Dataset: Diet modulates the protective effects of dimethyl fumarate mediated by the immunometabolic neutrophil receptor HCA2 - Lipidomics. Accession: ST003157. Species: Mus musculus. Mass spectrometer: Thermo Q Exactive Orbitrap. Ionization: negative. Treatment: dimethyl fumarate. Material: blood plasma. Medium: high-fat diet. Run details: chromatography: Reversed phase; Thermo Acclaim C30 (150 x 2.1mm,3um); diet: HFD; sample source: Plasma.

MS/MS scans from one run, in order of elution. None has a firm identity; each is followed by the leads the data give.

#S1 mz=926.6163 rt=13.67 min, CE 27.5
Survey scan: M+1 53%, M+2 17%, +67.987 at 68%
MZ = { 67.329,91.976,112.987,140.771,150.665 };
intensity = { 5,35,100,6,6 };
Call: Tentative composition C48H90NNaO12P-. Another ion of the same compound would help confirm this.

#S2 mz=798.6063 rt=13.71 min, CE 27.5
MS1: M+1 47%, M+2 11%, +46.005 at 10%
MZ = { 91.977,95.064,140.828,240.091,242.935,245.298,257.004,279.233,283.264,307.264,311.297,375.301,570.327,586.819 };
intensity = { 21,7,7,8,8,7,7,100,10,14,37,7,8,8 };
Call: Ion C45H85NO8P-, likely [M-H]- of C45H86NO8P; structure open. Likely class: Glycerophospholipids. This scan alone may not settle the call.
Structure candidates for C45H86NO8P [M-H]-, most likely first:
  0.21 CCCCCC=CCC=CCCCCCCCCCC(=O)OCC(COP(=O)(O)OCCN(C)C)OC(=O)CCCCCCCCCCCCCCCCC
  0.16 CCCCCC=CCC=CCCCCCCCCCC(=O)OC(COC(=O)CCCCCCCCCCCCCCCCC)COP(=O)(O)OCCN(C)C
  0.63 none of these
Fragment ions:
  m/z 240.091 C11H14NO5-
  m/z 279.233 C18H31O2-
  m/z 283.264 C18H35O2-
  m/z 307.264 C20H35O2-
  m/z 311.297 C20H39O2-

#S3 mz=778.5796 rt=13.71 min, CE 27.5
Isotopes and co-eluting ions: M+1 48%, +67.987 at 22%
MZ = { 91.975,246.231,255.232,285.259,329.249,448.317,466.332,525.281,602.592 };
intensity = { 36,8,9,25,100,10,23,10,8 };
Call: No confident formula. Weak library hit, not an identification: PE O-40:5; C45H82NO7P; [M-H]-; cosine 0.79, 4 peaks.

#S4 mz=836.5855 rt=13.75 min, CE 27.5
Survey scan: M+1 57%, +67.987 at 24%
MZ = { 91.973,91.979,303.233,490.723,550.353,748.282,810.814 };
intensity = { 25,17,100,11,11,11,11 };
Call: Ion C47H83NO9P-, likely [M+HCOO]- of C46H82NO7P; structure open. Likely class: Glycerophospholipids. This scan alone may not settle the call.
Fragment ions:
  m/z 303.233 C20H31O2-
  m/z 550.353 C27H53NO8P-

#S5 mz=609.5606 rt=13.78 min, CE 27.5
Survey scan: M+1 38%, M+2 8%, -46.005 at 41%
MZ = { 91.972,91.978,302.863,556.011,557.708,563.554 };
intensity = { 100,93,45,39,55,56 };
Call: Likely inorganic or metal-containing ion.

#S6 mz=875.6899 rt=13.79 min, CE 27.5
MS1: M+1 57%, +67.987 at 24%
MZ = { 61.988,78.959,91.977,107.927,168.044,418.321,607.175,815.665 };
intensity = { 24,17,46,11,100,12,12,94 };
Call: Tentative composition C48H96N2O9P-.
Fragment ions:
  m/z 78.959 O3P-
  m/z 168.044 C4H11NO4P-
  m/z 418.321 C22H44NO6-
  m/z 815.665 C46H92N2O7P- (C2H4O2 lost)

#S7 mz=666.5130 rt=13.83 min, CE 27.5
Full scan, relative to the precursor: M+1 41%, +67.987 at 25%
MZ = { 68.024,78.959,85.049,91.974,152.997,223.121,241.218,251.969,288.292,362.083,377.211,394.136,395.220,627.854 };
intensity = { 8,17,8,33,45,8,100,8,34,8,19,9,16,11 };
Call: Formula candidates: C35H73NO8P- 0.29. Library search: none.

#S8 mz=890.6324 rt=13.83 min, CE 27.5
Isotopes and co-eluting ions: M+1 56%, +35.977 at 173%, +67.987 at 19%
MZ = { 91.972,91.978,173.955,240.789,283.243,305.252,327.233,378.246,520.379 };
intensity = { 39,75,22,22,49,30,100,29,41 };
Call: Tentatively the lipid PC O-42:7 (C50H88NO7P, [M+HCOO]-). This scan alone may not settle the call.
Fragment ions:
  m/z 283.243 C21H31-
  m/z 378.246 C25H32NO2-

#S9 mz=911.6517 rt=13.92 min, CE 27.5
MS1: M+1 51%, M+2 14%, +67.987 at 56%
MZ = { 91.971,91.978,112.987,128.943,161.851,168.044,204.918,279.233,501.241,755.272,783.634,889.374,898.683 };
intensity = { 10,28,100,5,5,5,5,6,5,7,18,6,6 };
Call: Tentative composition C48H93N2NaO10P-. Another ion of the same compound would help confirm this.

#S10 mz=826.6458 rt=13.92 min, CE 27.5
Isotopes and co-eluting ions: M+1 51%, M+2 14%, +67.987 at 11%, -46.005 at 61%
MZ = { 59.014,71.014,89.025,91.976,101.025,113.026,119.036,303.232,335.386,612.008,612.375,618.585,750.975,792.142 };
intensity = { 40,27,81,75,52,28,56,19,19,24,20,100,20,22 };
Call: Tentative composition C47H88NO10-. Another ion of the same compound would help confirm this.
Fragment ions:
  m/z 59.014 C2H3O2-
  m/z 71.014 C3H3O2-
  m/z 89.025 C3H5O3-
  m/z 101.025 C4H5O3-
  m/z 113.026 C5H5O3-
  m/z 119.036 C4H7O4-
  m/z 303.232 C20H31O2-
  m/z 618.585 C40H76NO3-

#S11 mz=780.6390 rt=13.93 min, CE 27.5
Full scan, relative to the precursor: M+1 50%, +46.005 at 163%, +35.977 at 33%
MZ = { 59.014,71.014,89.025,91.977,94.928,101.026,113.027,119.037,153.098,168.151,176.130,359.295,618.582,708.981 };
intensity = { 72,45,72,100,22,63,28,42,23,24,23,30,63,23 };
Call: The ion is C46H86NO8-. Likely class: Sphingolipids.
Fragment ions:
  m/z 59.014 C2H3O2-
  m/z 71.014 C3H3O2-
  m/z 89.025 C3H5O3-
  m/z 101.026 C4H5O3-
  m/z 119.037 C4H7O4-
  m/z 176.130 C8H18NO3-
  m/z 359.295 C24H39O2-
  m/z 618.582 C40H76NO3-

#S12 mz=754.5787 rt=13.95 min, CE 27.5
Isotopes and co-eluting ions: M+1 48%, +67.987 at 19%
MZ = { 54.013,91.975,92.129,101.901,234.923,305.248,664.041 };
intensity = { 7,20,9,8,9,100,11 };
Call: Ion C43H81NO7P-, likely [M-H]- of C43H82NO7P; structure open. This scan alone may not settle the call.
Fragment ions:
  m/z 305.248 C20H33O2-

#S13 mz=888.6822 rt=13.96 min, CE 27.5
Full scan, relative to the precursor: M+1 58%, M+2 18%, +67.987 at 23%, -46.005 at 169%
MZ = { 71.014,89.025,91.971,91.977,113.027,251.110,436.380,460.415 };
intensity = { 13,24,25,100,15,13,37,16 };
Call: Tentative composition C49H94NO12-. This scan alone may not settle the call.
Fragment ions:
  m/z 71.014 C3H3O2-
  m/z 89.025 C3H5O3-
  m/z 251.110 C17H15O2-
  m/z 436.380 C27H50NO3-

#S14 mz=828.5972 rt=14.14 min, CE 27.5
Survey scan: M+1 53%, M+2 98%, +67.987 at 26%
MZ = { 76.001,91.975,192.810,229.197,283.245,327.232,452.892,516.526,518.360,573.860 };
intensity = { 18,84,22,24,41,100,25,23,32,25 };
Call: Ion C49H83NO7P-, likely [M-H]- of C49H84NO7P; structure open. Likely class: Glycerophospholipids. This scan alone may not settle the call.
Fragment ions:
  m/z 229.197 C17H25-
  m/z 283.245 C21H31-
  m/z 518.360 C27H53NO6P-

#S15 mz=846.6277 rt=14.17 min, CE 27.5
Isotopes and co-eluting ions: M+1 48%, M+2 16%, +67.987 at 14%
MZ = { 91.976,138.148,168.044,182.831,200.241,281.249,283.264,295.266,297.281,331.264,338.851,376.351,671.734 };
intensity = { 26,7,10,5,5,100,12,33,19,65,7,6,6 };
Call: Ion C46H89NO10P-, likely [M+HCOO]- of C45H88NO8P; structure open. Likely class: Glycerophospholipids. This scan alone may not settle the call.
Fragment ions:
  m/z 168.044 C4H11NO4P-
  m/z 281.249 C18H33O2-
  m/z 283.264 C18H35O2-
  m/z 295.266 C19H35O2-
  m/z 297.281 C19H37O2-
  m/z 331.264 C22H35O2-

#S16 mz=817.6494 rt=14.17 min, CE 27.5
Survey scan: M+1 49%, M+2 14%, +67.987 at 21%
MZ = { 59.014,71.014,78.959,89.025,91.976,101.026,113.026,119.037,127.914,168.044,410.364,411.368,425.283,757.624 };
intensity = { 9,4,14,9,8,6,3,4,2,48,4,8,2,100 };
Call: Probably SM 39:1;O2, C44H89N2O6P, as [M+HCOO]-.
Fragment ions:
  m/z 59.014 C2H3O2-
  m/z 71.014 C3H3O2-
  m/z 78.959 O3P-
  m/z 89.025 C3H5O3-
  m/z 101.026 C4H5O3-
  m/z 168.044 C4H11NO4P-
  m/z 410.364 C25H48NO3-
  m/z 411.368 C29H47O-
  m/z 757.624 C43H86N2O6P- (C2H4O2 lost)

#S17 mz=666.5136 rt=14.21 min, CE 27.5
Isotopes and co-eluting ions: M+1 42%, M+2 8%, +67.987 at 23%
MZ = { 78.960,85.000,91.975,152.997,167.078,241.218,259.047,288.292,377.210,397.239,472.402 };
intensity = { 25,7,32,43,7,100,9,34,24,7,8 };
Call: Formula candidates: C35H73NO8P- 0.17. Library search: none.

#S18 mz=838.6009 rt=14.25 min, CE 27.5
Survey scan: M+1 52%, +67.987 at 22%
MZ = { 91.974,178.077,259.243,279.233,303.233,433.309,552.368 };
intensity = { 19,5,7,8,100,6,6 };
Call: Ion C47H85NO9P-, likely [M+HCOO]- of C46H84NO7P; structure open. Likely class: Glycerophospholipids.
Fragment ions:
  m/z 259.243 C19H31-
  m/z 279.233 C18H31O2-
  m/z 303.233 C20H31O2-
  m/z 433.309 C23H46O5P-
  m/z 552.368 C27H55NO8P-

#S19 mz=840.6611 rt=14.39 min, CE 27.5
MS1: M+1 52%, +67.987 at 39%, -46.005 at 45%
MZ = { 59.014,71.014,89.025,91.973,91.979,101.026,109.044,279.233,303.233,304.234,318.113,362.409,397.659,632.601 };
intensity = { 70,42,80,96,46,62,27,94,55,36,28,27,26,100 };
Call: Tentative composition C48H90NO10-.
Fragment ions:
  m/z 59.014 C2H3O2-
  m/z 71.014 C3H3O2-
  m/z 89.025 C3H5O3-
  m/z 101.026 C4H5O3-
  m/z 279.233 C18H31O2-
  m/z 303.233 C20H31O2-
  m/z 632.601 C41H78NO3-

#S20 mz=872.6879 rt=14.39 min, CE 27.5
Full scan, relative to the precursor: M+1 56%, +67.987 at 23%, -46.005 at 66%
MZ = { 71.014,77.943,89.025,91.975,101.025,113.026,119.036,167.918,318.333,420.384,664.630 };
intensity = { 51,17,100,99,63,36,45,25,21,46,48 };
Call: Tentative composition C49H94NO11-.
Fragment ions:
  m/z 71.014 C3H3O2-
  m/z 89.025 C3H5O3-
  m/z 101.025 C4H5O3-
  m/z 113.026 C5H5O3-
  m/z 119.036 C4H7O4-
  m/z 420.384 C27H50NO2-
  m/z 664.630 C42H82NO4-

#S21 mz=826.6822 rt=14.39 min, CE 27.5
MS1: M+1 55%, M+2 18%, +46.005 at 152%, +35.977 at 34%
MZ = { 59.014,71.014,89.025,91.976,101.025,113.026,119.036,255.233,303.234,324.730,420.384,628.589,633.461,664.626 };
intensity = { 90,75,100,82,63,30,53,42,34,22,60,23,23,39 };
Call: Probably HexCer 42:1;O3, C48H93NO9, as [M-H]-. This scan alone may not settle the call.
Fragment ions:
  m/z 59.014 C2H3O2-
  m/z 71.014 C3H3O2-
  m/z 89.025 C3H5O3-
  m/z 101.025 C4H5O3-
  m/z 119.036 C4H7O4-
  m/z 255.233 C16H31O2-
  m/z 303.234 C20H31O2-
  m/z 420.384 C27H50NO2-
  m/z 628.589 C38H78NO5-
  m/z 664.626 C42H82NO4-

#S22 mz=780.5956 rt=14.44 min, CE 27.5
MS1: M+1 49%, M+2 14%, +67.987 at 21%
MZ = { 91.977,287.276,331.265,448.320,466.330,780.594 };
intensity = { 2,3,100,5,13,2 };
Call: Probably PE O-40:4, C45H84NO7P, as [M-H]-.
Fragment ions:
  m/z 331.265 C22H35O2-
  m/z 448.320 C23H47NO5P-
  m/z 466.330 C23H49NO6P-
  m/z 780.594 precursor

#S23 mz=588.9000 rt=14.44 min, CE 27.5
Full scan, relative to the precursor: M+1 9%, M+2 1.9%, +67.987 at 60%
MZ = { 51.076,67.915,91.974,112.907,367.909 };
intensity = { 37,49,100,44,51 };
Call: Likely inorganic or metal-containing ion.

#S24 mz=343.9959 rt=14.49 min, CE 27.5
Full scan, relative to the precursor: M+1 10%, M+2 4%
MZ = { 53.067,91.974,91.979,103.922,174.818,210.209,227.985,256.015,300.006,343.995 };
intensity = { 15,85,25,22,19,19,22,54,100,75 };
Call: Precursor loses CO2 to 300.006. Formula candidates: C7H11N3O9PS- 0.34. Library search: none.

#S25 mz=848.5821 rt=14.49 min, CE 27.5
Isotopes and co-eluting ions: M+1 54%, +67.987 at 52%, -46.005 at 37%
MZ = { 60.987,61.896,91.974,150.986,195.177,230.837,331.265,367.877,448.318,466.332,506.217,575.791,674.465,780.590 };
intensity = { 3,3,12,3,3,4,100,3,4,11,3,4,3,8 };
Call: Tentative composition C46H84NNaO9P-. Likely class: Glycerophospholipids. Another ion of the same compound would help confirm this.

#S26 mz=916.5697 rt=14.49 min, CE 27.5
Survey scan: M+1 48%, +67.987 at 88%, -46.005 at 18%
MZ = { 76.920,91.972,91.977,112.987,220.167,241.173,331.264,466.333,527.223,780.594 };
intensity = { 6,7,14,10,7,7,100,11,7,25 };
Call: Tentative composition C49H82F3NO9P-. Another ion of the same compound would help confirm this.

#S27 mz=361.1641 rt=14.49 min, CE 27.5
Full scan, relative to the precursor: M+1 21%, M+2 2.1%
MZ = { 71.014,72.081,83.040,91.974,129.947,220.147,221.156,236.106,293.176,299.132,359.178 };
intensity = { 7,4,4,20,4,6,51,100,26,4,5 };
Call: Ion C18H26NaO6-, likely [M-H+HCOONa]- of C17H26O4; structure open. Another ion of the same compound would help confirm this.
Fragment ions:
  m/z 71.014 C3H3O2-
  m/z 221.156 C14H21O2-

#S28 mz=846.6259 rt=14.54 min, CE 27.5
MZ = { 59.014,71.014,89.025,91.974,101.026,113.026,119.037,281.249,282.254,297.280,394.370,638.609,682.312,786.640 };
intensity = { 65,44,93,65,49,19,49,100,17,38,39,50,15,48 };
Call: Ion C46H89NO10P-, likely [M+HCOO]- of C45H88NO8P; structure open. Likely class: Glycerophospholipids. This scan alone may not settle the call. The spectrum may be mixed.
Fragment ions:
  m/z 59.014 C2H3O2-
  m/z 71.014 C3H3O2-
  m/z 89.025 C3H5O3-
  m/z 101.026 C4H5O3-
  m/z 113.026 C5H5O3-
  m/z 119.037 C4H7O4-
  m/z 281.249 C18H33O2-
  m/z 297.280 C19H37O2-
  m/z 394.370 C25H48NO2-

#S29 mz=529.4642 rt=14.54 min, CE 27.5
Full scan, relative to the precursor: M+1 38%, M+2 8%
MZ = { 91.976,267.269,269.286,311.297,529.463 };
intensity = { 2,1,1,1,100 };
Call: Tentative composition C35H61O3-.
Structure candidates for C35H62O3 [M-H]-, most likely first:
  0.26 Irganox 1076, CCCCCCCCCCCCCCCCCCOC(=O)CCc1cc(C(C)(C)C)c(O)c(C(C)(C)C)c1
  0.10 octadecyl 3-(2,6-ditert-butyl-4-hydroxyphenyl)propanoate, CCCCCCCCCCCCCCCCCCOC(=O)CCc1c(C(C)(C)C)cc(O)cc1C(C)(C)C
  0.07 octadecyl 3-(2,3-ditert-butyl-4-hydroxyphenyl)propanoate, CCCCCCCCCCCCCCCCCCOC(=O)CCc1ccc(O)c(C(C)(C)C)c1C(C)(C)C
  0.04 CCCCCCCCCCCC(CCCCCC)OC(=O)CCc1cc(C(C)(C)C)c(O)c(C(C)(C)C)c1
  0.04 octadecyl 3-(2,5-ditert-butyl-4-hydroxyphenyl)propanoate, CCCCCCCCCCCCCCCCCCOC(=O)CCc1cc(C(C)(C)C)c(O)cc1C(C)(C)C
  0.49 none of these
Fragment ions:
  m/z 267.269 C18H35O-
  m/z 269.286 C18H37O-
  m/z 311.297 C20H39O2-
  m/z 529.463 precursor
